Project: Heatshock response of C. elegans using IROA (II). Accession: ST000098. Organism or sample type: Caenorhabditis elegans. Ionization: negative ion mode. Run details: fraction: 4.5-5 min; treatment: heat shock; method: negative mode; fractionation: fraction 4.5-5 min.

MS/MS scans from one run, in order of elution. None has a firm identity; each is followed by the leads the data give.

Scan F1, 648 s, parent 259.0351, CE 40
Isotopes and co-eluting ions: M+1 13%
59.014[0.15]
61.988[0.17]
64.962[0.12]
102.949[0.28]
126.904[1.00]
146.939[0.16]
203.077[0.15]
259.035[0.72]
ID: Reads as inorganic or metal-containing ion.

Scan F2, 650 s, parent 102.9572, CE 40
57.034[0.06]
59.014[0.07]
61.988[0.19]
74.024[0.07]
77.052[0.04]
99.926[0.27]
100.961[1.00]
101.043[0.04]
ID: Unknown.

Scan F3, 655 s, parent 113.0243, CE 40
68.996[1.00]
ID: Likely formula C5H6O3 ([M-H]-, ion C5H5O3-). Some main peaks are unassigned, so the spectrum may be mixed. The spectrum may be mixed.

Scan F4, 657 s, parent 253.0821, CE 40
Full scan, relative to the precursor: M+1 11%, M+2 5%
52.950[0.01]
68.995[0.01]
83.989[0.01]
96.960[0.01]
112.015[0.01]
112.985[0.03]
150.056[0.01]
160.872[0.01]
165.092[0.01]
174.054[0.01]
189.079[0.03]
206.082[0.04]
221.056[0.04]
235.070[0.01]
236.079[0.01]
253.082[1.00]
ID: Ion formula probably C11H13N2O5-.

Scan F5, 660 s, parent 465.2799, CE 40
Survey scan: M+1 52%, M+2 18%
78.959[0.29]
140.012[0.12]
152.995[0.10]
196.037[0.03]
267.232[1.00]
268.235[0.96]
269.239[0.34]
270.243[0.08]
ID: Tentatively the lipid LPE 17:1 (C22H44NO7P, [M-H]-). The selected precursor is its M+1 isotope peak.

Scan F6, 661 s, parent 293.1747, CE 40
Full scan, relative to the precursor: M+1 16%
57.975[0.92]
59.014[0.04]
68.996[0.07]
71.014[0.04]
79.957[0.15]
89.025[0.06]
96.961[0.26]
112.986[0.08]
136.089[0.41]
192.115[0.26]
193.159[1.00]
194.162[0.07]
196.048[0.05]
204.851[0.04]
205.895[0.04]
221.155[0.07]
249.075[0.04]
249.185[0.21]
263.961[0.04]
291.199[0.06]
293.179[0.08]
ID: Mass differences fit CO2 to 249.185.

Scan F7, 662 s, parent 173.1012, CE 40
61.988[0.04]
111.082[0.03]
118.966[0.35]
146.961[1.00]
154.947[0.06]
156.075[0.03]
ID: Reads as inorganic or metal-containing ion. The spectrum may be mixed.

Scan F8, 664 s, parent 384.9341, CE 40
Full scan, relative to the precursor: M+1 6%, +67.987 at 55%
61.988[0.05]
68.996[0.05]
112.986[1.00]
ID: Reads as inorganic or metal-containing ion. A better scan would help confirm this.

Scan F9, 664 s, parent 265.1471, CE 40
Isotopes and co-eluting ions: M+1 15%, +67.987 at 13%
59.014[0.06] (C2H3O2-)
61.988[0.06]
68.996[0.03]
96.961[1.00] (HO4S-)
98.956[0.04]
112.985[0.04]
194.082[0.05]
204.103[0.05]
265.147[0.35] (precursor)
ID: Tentatively Dodecyl sulfate, CCCCCCCCCCCCOS(=O)(=O)O or a related isomer (C12H26O4S, [M-H]-). Class: Organic sulfuric acids and derivatives.
Possible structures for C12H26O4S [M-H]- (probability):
- Dodecyl sulfate, CCCCCCCCCCCCOS(=O)(=O)O, p=47%
- none of these, p=53%

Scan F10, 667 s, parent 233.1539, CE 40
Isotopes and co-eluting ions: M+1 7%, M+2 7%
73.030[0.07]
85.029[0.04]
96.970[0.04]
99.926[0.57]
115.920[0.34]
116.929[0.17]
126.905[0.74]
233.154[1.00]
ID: Ion formula probably C15H21O2-. Some main peaks are unassigned, so the spectrum may be mixed.

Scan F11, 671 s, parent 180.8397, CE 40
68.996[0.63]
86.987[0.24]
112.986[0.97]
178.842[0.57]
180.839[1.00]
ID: Reads as inorganic or metal-containing ion. The spectrum may be mixed.

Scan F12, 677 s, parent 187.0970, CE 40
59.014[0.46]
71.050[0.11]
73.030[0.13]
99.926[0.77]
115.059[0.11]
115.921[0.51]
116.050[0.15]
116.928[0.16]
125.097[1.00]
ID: Composition C9H15O4-; not identified further. Some main peaks are unassigned, so the spectrum may be mixed. The spectrum may be mixed.

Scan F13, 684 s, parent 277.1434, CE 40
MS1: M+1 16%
61.988[0.05]
68.916[0.03]
93.035[0.05] (C6H5O-)
96.960[0.05]
121.029[0.39] (C7H5O2-)
127.113[0.60] (C8H15O-)
128.115[0.03]
129.859[0.04]
134.037[1.00] (C8H6O2-•)
135.041[0.05]
147.008[0.16]
245.103[0.03]
264.777[0.04]
ID: Likely formula C16H22O4 ([M-H]-, ion C16H21O4-). Class: Benzene and substituted derivatives.
Possible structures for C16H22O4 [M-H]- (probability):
- MEHP, CCCCC(CC)COC(=O)c1ccccc1C(=O)O, p=30%
- Octyl hydrogen phthalate, CCCCCCCCOC(=O)c1ccccc1C(=O)O, p=11%
- none of these, p=59%

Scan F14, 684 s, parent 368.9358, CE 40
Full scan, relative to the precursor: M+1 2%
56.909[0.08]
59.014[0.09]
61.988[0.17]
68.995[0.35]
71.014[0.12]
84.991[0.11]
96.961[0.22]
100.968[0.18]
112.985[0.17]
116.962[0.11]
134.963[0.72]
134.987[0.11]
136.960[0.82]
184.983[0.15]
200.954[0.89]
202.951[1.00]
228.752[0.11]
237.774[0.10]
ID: Reads as inorganic or metal-containing ion.

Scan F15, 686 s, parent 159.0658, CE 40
51.041[0.06]
57.034[0.06] (C3H5O-)
59.014[0.29] (C2H3O2-)
71.014[0.09] (C3H3O2- (C4H8O2 lost))
77.948[0.08]
81.953[0.07]
86.994[0.11]
89.025[1.00] (C3H5O3- (C4H6O lost))
90.010[0.18]
90.028[0.12]
90.114[0.07]
97.066[0.48] (C6H9O- (CH2O3 lost))
99.931[0.08]
102.989[0.62]
108.019[0.06]
113.060[0.10] (C6H9O2- (CH2O2 lost))
114.988[0.08]
115.076[0.13] (C6H11O2- (CO2 lost))
116.050[0.10]
116.928[0.12]
130.983[0.63]
159.066[0.16] (precursor)
ID: Ion formula probably C7H11O4-. The spectrum may be mixed.

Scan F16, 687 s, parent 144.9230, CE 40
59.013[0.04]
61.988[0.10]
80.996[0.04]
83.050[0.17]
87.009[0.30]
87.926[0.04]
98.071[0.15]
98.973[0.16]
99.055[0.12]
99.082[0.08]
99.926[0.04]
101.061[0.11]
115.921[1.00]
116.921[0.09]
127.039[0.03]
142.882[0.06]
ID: Probably not a sample metabolite as such: iron adduct ion, FeC2HO4-. The spectrum may be mixed.
